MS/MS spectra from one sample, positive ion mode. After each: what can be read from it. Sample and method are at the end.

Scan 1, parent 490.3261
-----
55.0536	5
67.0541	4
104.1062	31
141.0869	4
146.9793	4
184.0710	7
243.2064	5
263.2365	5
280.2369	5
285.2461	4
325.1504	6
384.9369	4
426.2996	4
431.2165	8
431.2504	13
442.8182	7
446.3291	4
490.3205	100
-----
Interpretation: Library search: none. Tentative formulas, best first: C23H50NNaO6P+, score 0.11. Precursor loses C3H9N to 431.2504. Low-mass fragments fit 104.1062 C5H14NO+, 67.0541 C5H7+, 55.0536 C4H7+.

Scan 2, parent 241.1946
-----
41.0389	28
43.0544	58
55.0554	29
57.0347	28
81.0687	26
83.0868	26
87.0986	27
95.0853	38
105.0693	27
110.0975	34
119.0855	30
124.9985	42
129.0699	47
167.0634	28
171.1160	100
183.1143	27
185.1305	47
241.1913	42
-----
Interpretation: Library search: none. No formula scored well. Precursor loses C4H8 to 185.1305. Low-mass fragments fit 129.0699 C10H9+, 119.0855 C9H11+, 105.0693 C8H9+, 95.0853 C7H11+, 43.0544 C3H7+, 41.0389 C3H5+.

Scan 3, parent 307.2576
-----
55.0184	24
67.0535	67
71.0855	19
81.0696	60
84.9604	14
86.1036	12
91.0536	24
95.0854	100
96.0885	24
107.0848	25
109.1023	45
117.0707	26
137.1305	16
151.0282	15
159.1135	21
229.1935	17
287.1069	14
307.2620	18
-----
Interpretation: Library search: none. No formula scored well. Low-mass fragments fit 107.0848 C8H11+, 95.0854 C7H11+, 91.0536 C7H7+, 81.0696 C6H9+, 71.0855 C5H11+, 55.0184 C3H3O+.

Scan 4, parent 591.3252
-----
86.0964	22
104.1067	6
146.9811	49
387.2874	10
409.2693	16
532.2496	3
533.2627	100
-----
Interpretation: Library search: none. No formula scored well. Low-mass fragments fit 104.1067 C5H14NO+, 86.0964 C5H12N+.

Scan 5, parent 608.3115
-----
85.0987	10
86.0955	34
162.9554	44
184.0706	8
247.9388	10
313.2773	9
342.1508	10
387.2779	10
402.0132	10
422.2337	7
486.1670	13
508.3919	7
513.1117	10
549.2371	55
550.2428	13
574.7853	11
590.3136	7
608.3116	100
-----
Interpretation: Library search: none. No formula scored well. Precursor loses C3H9N to 549.2371. Low-mass fragments fit 86.0955 C5H12N+.

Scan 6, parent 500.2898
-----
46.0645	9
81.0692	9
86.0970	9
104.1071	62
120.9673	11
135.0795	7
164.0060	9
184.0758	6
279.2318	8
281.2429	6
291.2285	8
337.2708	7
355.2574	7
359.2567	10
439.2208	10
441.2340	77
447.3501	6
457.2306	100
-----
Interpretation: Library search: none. No formula scored well. Low-mass fragments fit 104.1071 C5H14NO+, 86.0970 C5H12N+, 46.0645 C2H8N+.

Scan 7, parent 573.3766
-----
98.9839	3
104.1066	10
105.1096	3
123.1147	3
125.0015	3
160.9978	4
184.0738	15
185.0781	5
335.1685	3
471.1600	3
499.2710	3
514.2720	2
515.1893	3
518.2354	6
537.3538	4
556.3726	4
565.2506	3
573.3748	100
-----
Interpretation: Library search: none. No formula scored well. Precursor loses 2 H2O to 537.3538. Low-mass fragments fit 104.1066 C5H14NO+.

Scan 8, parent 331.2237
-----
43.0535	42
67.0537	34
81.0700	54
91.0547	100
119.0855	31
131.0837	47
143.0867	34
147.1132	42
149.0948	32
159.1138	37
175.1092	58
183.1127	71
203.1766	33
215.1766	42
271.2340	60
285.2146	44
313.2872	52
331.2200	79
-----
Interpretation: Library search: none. No formula scored well. Low-mass fragments fit 119.0855 C9H11+, 91.0547 C7H7+, 81.0700 C6H9+, 67.0537 C5H7+, 43.0535 C3H7+.

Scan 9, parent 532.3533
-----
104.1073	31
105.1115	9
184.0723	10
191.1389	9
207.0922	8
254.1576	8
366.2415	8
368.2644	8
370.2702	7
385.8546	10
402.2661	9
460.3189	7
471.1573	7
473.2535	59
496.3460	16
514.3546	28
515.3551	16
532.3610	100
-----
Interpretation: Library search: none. No formula scored well. Low-mass fragments fit 104.1073 C5H14NO+.

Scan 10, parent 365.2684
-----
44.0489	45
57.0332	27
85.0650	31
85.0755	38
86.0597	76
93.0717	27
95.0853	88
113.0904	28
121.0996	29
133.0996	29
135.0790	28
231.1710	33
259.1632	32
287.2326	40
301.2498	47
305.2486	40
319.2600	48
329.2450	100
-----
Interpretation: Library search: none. No formula scored well. Precursor loses 2 H2O to 329.2450, C2H4O2 to 305.2486. Low-mass fragments fit 95.0853 C7H11+, 86.0597 C4H8NO+, 85.0755 C4H9N2+, 57.0332 C3H5O+, 44.0489 C2H6N+.

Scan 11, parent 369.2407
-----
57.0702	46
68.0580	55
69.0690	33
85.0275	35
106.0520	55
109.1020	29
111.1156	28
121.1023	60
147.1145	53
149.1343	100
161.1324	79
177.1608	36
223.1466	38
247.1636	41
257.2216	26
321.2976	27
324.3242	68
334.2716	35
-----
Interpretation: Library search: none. No formula scored well. Low-mass fragments fit 161.1324 C12H17+, 111.1156 C8H15+, 109.1020 C8H13+, 69.0690 C5H9+, 57.0702 C4H9+.

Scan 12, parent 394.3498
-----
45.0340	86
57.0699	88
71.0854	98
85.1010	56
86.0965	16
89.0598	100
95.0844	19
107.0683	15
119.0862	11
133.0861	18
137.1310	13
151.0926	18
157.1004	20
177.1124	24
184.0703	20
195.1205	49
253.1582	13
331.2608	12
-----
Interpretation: Tentative composition C21H48NO5+. This scan alone may not settle the call.
Peak formulas, by exact mass: 45.0340 C2H5O+; 57.0699 C4H9+; 71.0854 C5H11+; 85.1010 C6H13+; 95.0844 C7H11+; 119.0862 C9H11+
Possible structures for C21H44O5 [M+NH4]+ (probability): 2-[2-[2-(2-tridecoxyethoxy)ethoxy]ethoxy]ethanol, CCCCCCCCCCCCCOCCOCCOCCOCCO (21%); 2-[2-[2-[2-(11-methyldodecoxy)ethoxy]ethoxy]ethoxy]ethanol, CC(C)CCCCCCCCCCOCCOCCOCCOCCO (3%); other (76%)

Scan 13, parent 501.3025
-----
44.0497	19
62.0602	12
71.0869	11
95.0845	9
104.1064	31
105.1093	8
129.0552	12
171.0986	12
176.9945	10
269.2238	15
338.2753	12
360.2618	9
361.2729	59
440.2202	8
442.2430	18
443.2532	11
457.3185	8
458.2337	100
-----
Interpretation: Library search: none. No formula scored well. Low-mass fragments fit 129.0552 C6H9O3+, 104.1064 C5H14NO+, 62.0602 C2H8NO+, 44.0497 C2H6N+.

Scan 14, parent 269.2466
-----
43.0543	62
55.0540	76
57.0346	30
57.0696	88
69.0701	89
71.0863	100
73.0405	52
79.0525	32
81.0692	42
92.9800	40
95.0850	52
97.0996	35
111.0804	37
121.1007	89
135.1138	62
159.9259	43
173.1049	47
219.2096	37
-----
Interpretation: Tentative composition C17H33O2+.
Peak formulas, by exact mass: 43.0543 C3H7+; 55.0540 C4H7+; 57.0346 C3H5O+; 57.0696 C4H9+; 69.0701 C5H9+; 71.0863 C5H11+; 81.0692 C6H9+; 95.0850 C7H11+; 111.0804 C7H11O+; 121.1007 C9H13+; 219.2096 C16H27+

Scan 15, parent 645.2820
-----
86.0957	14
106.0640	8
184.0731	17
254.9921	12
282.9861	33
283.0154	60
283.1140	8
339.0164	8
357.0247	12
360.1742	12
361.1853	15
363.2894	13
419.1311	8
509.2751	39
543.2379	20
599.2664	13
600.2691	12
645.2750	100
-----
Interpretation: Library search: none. No formula scored well. Low-mass fragments fit 86.0957 C5H12N+.

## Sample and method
Organism: Homo sapiens
MS platform: 6545 Q-TOF LC/MS
Study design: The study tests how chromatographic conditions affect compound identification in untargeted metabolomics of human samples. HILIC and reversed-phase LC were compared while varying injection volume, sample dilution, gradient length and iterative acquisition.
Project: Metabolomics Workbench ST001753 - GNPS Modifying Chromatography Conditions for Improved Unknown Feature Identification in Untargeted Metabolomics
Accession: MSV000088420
